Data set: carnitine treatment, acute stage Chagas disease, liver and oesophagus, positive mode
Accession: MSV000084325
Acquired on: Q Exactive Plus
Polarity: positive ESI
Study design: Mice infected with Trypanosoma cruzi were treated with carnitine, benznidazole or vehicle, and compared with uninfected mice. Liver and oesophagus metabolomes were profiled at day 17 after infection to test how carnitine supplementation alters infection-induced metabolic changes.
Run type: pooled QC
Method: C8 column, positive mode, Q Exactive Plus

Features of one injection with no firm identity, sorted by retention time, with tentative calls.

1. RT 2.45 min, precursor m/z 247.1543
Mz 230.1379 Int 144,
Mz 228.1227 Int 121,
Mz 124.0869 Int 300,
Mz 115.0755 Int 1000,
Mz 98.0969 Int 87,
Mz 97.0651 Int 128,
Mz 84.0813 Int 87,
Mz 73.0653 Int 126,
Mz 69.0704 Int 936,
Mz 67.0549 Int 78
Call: Tentative composition C12H23O5+. Another ion of the same compound would help confirm this. Estimated probability 0.77.
Peak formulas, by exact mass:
  115.0755: C6H11O2+
  97.0651: C6H9O+
  73.0653: C4H9O+
  69.0704: C5H9+
  67.0549: C5H7+

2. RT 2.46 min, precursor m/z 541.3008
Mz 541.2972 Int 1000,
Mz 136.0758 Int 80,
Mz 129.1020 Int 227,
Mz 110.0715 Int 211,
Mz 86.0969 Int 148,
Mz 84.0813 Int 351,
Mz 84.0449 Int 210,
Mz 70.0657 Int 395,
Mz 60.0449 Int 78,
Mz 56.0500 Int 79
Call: By mass alone: 136.0758 C8H10NO+, 110.0715 C5H8N3+, 86.0969 C5H12N+, 84.0813 C5H10N+, 84.0449 C4H6NO+, 70.0657 C4H8N+, 60.0449 C2H6NO+, 56.0500 C3H6N+. Often a marker: 136.0758 (tyrosine immonium), 110.0715 (histidine immonium), 86.0969 (leucine or isoleucine immonium); isomers are possible.

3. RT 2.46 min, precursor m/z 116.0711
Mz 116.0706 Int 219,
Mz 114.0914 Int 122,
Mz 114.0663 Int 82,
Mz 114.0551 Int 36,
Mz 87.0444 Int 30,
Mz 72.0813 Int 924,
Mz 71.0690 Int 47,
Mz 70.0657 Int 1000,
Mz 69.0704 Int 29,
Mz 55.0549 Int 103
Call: [M+H]+ of C5H9NO2; best candidate, uncertain: Proline, O=C(O)C1CCCN1. Class: Carboxylic acids and derivatives. Estimated probability 0.68.
Peak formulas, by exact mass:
  116.0706: C5H10NO2+ precursor
  72.0813: C4H10N+
  70.0657: C4H8N+
  55.0549: C4H7+
Ranked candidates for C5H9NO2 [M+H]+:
  Proline, O=C(O)C1CCCN1 68%
  2-imino-3-methylbutanoic acid, CC(C)C(=N)C(=O)O 4%
  2-(prop-1-enylamino)acetic acid, CC=CNCC(=O)O 3%
  something else 25%

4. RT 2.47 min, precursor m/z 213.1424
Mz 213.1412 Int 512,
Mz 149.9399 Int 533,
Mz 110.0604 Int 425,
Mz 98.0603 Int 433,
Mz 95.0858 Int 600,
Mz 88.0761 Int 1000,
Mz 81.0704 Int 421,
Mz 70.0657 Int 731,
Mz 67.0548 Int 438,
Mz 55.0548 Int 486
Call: By mass alone: 95.0858 C7H11+, 81.0704 C6H9+, 70.0657 C4H8N+, 67.0548 C5H7+, 55.0548 C4H7+. Often a marker: 70.0657 (proline immonium); isomers are possible.

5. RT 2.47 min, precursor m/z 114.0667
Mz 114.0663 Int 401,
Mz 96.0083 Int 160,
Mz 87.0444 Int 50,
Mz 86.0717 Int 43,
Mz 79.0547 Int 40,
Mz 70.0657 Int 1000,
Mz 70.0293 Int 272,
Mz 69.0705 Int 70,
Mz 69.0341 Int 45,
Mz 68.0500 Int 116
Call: Ion C4H8N3O+, likely [M+H]+ of C4H7N3O; structure open.

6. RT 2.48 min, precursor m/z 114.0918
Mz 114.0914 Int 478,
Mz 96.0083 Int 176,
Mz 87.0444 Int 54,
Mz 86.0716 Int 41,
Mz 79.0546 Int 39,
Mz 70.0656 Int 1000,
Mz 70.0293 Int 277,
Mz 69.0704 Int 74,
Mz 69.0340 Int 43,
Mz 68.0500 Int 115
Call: Ion C6H12NO+, likely [M+H]+ of C6H11NO; structure open. Estimated probability 0.80.
Peak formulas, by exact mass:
  114.0914: C6H12NO+ precursor
  70.0656: C4H8N+
  70.0293: C3H4NO+
  69.0704: C5H9+
  69.0340: C4H5O+
  68.0500: C4H6N+

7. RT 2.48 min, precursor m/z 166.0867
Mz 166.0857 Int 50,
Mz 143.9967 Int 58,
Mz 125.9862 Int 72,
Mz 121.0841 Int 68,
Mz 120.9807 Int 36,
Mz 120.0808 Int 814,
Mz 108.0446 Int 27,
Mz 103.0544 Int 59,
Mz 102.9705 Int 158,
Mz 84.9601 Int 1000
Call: Ion C9H12NO2+, likely [M+H]+ of C9H11NO2; structure open. Much of the strong signal is not assigned to this ion.

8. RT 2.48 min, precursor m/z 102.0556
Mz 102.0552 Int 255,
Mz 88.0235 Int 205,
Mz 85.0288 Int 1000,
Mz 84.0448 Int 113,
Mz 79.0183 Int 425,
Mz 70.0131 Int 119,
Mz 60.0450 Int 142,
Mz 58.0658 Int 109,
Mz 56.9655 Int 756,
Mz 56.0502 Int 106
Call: Mass differences fit NH3 to 85.0288, H2O to 84.0448, C2H2O to 60.0450, CO2 to 58.0658. By mass alone: 85.0288 C4H5O2+, 84.0448 C4H6NO+, 60.0450 C2H6NO+, 58.0658 C3H8N+, 56.0502 C3H6N+.

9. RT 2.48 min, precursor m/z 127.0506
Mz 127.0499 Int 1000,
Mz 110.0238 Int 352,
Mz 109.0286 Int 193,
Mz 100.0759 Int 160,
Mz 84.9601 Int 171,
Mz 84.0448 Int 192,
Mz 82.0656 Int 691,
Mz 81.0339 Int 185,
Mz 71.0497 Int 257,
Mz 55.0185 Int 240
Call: Ion C5H7N2O2+, likely [M+H]+ of C5H6N2O2; structure open.

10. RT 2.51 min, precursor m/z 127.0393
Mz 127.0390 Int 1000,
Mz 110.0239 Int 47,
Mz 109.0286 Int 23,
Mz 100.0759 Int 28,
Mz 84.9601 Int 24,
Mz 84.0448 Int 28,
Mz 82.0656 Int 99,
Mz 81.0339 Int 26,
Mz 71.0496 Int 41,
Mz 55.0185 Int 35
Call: Mass differences fit H2O to 109.0286, CH2O2 to 81.0339. By mass alone: 109.0286 C6H5O2+, 81.0339 C5H5O+, 71.0496 C4H7O+, 55.0185 C3H3O+.

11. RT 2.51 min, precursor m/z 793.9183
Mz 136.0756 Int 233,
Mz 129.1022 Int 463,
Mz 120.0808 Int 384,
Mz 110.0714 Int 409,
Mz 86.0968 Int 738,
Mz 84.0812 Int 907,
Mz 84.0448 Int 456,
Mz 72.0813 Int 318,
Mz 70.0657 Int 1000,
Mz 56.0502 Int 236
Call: By mass alone: 136.0756 C8H10NO+, 129.1022 C6H13N2O+, 120.0808 C8H10N+, 110.0714 C5H8N3+, 86.0968 C5H12N+, 84.0812 C5H10N+, 84.0448 C4H6NO+, 72.0813 C4H10N+, 70.0657 C4H8N+, 56.0502 C3H6N+. Often a marker: 136.0756 (tyrosine immonium), 120.0808 (phenylalanine immonium), 110.0714 (histidine immonium); isomers are possible.

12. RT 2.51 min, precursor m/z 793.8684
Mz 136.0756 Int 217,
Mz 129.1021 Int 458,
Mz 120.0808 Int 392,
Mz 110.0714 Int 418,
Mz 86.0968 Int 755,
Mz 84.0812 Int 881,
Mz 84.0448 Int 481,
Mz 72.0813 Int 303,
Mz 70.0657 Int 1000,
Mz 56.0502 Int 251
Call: By mass alone: 136.0756 C8H10NO+, 129.1021 C6H13N2O+, 120.0808 C8H10N+, 110.0714 C5H8N3+, 86.0968 C5H12N+, 84.0812 C5H10N+, 84.0448 C4H6NO+, 72.0813 C4H10N+, 70.0657 C4H8N+, 56.0502 C3H6N+. Often a marker: 136.0756 (tyrosine immonium), 120.0808 (phenylalanine immonium), 110.0714 (histidine immonium); isomers are possible.

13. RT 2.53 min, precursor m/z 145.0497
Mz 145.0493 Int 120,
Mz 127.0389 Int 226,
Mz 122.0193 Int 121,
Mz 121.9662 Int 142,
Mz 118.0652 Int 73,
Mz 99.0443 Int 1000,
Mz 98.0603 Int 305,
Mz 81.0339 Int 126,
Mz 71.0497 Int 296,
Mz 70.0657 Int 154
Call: Mass differences fit H2O to 127.0389, CH2O2 to 99.0443, CH2O2 + H2O to 81.0339, C2H2O3 to 71.0497. By mass alone: 127.0389 C6H7O3+, 99.0443 C5H7O2+, 81.0339 C5H5O+, 71.0497 C4H7O+.

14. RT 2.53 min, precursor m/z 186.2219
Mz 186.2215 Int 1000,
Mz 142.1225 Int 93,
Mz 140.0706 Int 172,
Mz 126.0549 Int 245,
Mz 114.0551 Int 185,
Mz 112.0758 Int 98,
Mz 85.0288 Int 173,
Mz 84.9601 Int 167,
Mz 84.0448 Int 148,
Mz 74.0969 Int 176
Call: Tentative composition C12H28N+. A better scan would help confirm this.

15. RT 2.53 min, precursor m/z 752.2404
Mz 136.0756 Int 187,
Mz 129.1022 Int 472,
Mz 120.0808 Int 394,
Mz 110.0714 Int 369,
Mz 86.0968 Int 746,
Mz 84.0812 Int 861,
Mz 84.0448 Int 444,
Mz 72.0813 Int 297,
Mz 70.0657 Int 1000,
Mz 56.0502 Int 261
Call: By mass alone: 136.0756 C8H10NO+, 129.1022 C6H13N2O+, 120.0808 C8H10N+, 110.0714 C5H8N3+, 86.0968 C5H12N+, 84.0812 C5H10N+, 84.0448 C4H6NO+, 72.0813 C4H10N+, 70.0657 C4H8N+, 56.0502 C3H6N+. Often a marker: 136.0756 (tyrosine immonium), 120.0808 (phenylalanine immonium), 110.0714 (histidine immonium); isomers are possible. Formula candidates: C35H38N5O14+, score 0.09.

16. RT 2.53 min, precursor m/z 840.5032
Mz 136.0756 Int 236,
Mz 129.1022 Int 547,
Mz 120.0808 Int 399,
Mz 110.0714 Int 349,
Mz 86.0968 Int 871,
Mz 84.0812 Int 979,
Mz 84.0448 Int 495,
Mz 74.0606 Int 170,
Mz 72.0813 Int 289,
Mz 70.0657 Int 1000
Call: By mass alone: 136.0756 C8H10NO+, 129.1022 C6H13N2O+, 120.0808 C8H10N+, 110.0714 C5H8N3+, 86.0968 C5H12N+, 84.0812 C5H10N+, 84.0448 C4H6NO+, 74.0606 C3H8NO+, 72.0813 C4H10N+, 70.0657 C4H8N+. Often a marker: 136.0756 (tyrosine immonium), 120.0808 (phenylalanine immonium), 110.0714 (histidine immonium); isomers are possible.

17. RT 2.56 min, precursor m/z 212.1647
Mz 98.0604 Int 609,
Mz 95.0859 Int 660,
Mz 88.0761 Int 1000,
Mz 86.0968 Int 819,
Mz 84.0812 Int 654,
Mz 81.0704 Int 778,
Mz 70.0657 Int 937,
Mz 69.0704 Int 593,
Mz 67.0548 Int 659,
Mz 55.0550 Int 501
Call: The ion is C12H22NO2+. A better scan would help confirm this. Estimated probability 0.96.
Peak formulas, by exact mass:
  98.0604: C5H8NO+
  95.0859: C7H11+
  88.0761: C4H10NO+
  86.0968: C5H12N+
  84.0812: C5H10N+
  81.0704: C6H9+
  70.0657: C4H8N+
  69.0704: C5H9+
  67.0548: C5H7+
  55.0550: C4H7+

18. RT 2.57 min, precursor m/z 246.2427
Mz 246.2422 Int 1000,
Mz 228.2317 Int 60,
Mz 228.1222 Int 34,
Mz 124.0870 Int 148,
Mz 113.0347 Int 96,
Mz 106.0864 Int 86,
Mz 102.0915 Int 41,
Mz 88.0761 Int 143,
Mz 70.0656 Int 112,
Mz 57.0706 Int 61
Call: The ion is C14H32NO2+. Estimated probability 0.99.
Peak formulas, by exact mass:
  246.2422: C14H32NO2+ precursor
  228.2317: C14H30NO+
  57.0706: C4H9+

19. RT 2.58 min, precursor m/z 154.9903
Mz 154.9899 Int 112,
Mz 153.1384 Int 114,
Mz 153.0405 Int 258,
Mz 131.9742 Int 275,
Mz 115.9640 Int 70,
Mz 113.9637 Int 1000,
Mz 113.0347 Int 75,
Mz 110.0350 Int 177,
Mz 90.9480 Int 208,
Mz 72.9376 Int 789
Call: Probably not a sample metabolite as such: iron adduct ion, FeC4H7N2O+. Estimated probability 0.94.

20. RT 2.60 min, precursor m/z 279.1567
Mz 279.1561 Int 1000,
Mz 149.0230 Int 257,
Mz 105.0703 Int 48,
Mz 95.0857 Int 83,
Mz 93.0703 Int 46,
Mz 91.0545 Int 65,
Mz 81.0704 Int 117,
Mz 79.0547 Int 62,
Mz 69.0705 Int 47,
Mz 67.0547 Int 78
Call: Tentative composition C14H24NaO4+. Estimated probability 0.72.
Peak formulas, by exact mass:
  279.1561: C14H24NaO4+ precursor
  105.0703: C8H9+
  95.0857: C7H11+
  93.0703: C7H9+
  91.0545: C7H7+
  81.0704: C6H9+
  79.0547: C6H7+
  69.0705: C5H9+
  67.0547: C5H7+

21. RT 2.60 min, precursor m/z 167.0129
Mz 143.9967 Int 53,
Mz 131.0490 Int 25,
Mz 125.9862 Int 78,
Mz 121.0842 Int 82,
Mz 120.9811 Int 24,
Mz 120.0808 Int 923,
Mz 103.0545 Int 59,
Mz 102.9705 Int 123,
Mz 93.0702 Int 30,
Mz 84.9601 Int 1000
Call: Probably not a sample metabolite as such: calcium adduct ion, CaC5H7N2O2+. A better scan would help confirm this. Estimated probability 0.84.

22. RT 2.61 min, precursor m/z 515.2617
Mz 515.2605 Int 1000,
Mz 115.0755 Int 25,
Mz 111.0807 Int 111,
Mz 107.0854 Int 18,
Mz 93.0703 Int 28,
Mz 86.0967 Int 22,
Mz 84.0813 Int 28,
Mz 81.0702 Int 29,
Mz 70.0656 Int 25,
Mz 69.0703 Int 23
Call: By mass alone: 115.0755 C6H11O2+, 111.0807 C7H11O+, 107.0854 C8H11+, 93.0703 C7H9+, 86.0967 C5H12N+, 84.0813 C5H10N+, 81.0702 C6H9+, 70.0656 C4H8N+, 69.0703 C5H9+. Often a marker: 84.0813 (lysine or pipecolate immonium), 70.0656 (proline immonium); isomers are possible.

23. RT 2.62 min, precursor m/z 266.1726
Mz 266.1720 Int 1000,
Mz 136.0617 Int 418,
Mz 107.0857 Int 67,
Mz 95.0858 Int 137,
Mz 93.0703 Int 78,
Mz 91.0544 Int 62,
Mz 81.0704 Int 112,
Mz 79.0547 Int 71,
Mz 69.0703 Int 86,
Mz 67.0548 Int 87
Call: The ion is C13H25NNaO3+. Another ion of the same compound would help confirm this. Estimated probability 0.98.
Peak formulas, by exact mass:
  266.1720: C13H25NNaO3+ precursor
  107.0857: C8H11+
  95.0858: C7H11+
  93.0703: C7H9+
  91.0544: C7H7+
  81.0704: C6H9+
  79.0547: C6H7+
  69.0703: C5H9+
  67.0548: C5H7+

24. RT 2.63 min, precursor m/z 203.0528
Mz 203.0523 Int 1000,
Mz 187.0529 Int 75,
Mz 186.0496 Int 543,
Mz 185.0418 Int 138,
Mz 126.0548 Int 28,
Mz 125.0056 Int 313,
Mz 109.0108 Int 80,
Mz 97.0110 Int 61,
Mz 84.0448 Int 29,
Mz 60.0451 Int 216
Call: Likely Diphenylsulfoxide, [O-][S+](c1ccccc1)c1ccccc1 (C12H10OS, [M+H]+). Estimated probability 0.77.
Peak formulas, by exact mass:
  203.0523: C12H11OS+ precursor
  186.0496: C12H10S+•
  185.0418: C12H9S+
  125.0056: C6H5OS+ (*[S+]([O-])c1ccccc1)
  109.0108: C6H5S+
  97.0110: C5H5S+
Ranked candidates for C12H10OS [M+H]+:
  Diphenylsulfoxide, [O-][S+](c1ccccc1)c1ccccc1 77%
  something else 23%

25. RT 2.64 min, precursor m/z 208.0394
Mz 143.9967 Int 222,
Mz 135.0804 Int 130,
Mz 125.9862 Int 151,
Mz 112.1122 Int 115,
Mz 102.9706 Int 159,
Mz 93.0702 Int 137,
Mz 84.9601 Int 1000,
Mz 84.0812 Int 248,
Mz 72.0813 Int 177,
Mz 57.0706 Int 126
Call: Likely inorganic or metal-containing ion. A better scan would help confirm this. Estimated probability 0.78.

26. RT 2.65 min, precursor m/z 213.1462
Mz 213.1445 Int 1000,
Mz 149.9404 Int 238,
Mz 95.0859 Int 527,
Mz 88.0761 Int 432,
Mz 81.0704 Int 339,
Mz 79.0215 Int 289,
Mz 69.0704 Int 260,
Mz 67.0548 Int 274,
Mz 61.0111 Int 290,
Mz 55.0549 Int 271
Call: No confident match or formula.

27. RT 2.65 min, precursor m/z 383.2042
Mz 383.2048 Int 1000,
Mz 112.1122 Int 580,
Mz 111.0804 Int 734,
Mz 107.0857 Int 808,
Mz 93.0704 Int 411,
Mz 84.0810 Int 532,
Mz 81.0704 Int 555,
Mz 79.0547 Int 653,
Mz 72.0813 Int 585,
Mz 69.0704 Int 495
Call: By mass alone: 112.1122 C7H14N+, 111.0804 C7H11O+, 107.0857 C8H11+, 93.0704 C7H9+, 84.0810 C5H10N+, 81.0704 C6H9+, 79.0547 C6H7+, 72.0813 C4H10N+, 69.0704 C5H9+. Often a marker: 84.0810 (lysine or pipecolate immonium); isomers are possible.

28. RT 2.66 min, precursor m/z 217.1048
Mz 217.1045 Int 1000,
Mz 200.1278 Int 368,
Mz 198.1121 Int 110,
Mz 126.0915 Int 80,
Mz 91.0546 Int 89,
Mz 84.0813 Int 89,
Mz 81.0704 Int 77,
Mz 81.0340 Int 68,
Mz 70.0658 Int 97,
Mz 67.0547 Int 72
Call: By mass alone: 126.0915 C7H12NO+, 91.0546 C7H7+, 84.0813 C5H10N+, 81.0704 C6H9+, 70.0658 C4H8N+, 67.0547 C5H7+. Often a marker: 91.0546 (benzyl or tropylium), 84.0813 (lysine or pipecolate immonium), 70.0658 (proline immonium); isomers are possible.

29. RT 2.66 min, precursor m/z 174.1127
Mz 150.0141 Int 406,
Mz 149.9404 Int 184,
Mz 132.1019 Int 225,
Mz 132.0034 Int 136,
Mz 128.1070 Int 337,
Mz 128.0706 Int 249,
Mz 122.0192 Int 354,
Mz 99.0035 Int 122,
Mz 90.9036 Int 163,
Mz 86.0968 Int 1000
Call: Ion C8H16NO3+, likely [M+H]+ of C8H15NO3; structure open. Estimated probability 0.83.
Peak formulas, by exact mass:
  132.1019: C6H14NO2+
  128.1070: C7H14NO+
  128.0706: C6H10NO2+
  86.0968: C5H12N+
Ranked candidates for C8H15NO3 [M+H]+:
  N-acetyl-l-leucine, CC(=O)NC(CC(C)C)C(=O)O 35%
  N-acetyl-d-norleucine, CCCCC(NC(C)=O)C(=O)O 3%
  something else 62%

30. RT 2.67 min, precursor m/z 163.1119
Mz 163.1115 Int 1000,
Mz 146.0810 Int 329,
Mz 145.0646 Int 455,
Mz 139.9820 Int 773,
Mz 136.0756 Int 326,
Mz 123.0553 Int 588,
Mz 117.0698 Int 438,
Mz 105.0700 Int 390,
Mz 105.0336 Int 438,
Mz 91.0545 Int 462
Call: Mass differences fit C2H6O to 117.0698. By mass alone: 117.0698 C9H9+, 105.0700 C8H9+, 91.0545 C7H7+. Often a marker: 91.0545 (benzyl or tropylium); isomers are possible.

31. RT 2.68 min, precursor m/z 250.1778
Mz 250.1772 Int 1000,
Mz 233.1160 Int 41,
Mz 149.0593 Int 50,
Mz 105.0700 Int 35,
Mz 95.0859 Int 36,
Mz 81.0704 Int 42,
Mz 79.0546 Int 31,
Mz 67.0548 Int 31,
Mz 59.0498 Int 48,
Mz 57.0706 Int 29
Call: The ion is C13H25NNaO2+. Another ion of the same compound would help confirm this. Estimated probability 0.96.
Peak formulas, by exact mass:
  250.1772: C13H25NNaO2+ precursor
  105.0700: C8H9+
  95.0859: C7H11+
  81.0704: C6H9+
  79.0546: C6H7+
  67.0548: C5H7+
  59.0498: C3H7O+
  57.0706: C4H9+

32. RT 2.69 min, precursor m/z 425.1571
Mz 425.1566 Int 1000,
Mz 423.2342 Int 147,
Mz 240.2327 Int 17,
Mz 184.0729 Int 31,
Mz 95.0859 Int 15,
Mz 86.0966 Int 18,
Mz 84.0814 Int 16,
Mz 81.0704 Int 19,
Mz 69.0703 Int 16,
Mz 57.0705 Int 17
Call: By mass alone: 95.0859 C7H11+, 86.0966 C5H12N+, 84.0814 C5H10N+, 81.0704 C6H9+, 69.0703 C5H9+, 57.0705 C4H9+.

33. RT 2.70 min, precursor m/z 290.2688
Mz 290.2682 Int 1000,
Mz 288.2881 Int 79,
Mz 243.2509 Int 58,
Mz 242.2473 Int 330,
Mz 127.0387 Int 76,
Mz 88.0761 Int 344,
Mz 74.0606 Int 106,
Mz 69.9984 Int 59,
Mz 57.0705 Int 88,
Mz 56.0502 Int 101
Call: Ion C16H36NO3+, likely [M+H]+ of C16H35NO3; structure open. Class: Organonitrogen compounds. Estimated probability 0.85.
Peak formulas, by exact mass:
  290.2682: C16H36NO3+ precursor
  88.0761: C4H10NO+
  74.0606: C3H8NO+
  57.0705: C4H9+
  56.0502: C3H6N+
Ranked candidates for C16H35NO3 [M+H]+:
  N,N-bis(2-hydroxyethyl)dodecan-1-amine oxide, CCCCCCCCCCCC[N+]([O-])(CCO)CCO 49%
  something else 51%

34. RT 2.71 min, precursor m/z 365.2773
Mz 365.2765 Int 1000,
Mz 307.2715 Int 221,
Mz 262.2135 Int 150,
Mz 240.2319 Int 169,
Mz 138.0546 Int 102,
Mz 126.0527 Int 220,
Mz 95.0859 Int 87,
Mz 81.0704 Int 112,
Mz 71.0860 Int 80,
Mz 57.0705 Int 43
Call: Likely Lauramidopropyl betaine, CCCCCCCCCCCC(=O)NCCC[N+](C)(C)CC(=O)[O-] or a close isomer (C19H38N2O3, [M+Na]+). Estimated probability 0.82.
Peak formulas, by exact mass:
  365.2765: C19H38N2NaO3+ precursor
  307.2715: C17H36N2NaO+
  240.2319: C15H30NO+
  138.0546: C7H8NO2+
  126.0527: C4H9NNaO2+
  95.0859: C7H11+
  81.0704: C6H9+
  71.0860: C5H11+
  57.0705: C4H9+
Ranked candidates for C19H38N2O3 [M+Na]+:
  Lauramidopropyl betaine, CCCCCCCCCCCC(=O)NCCC[N+](C)(C)CC(=O)[O-] 82%
  something else 18%
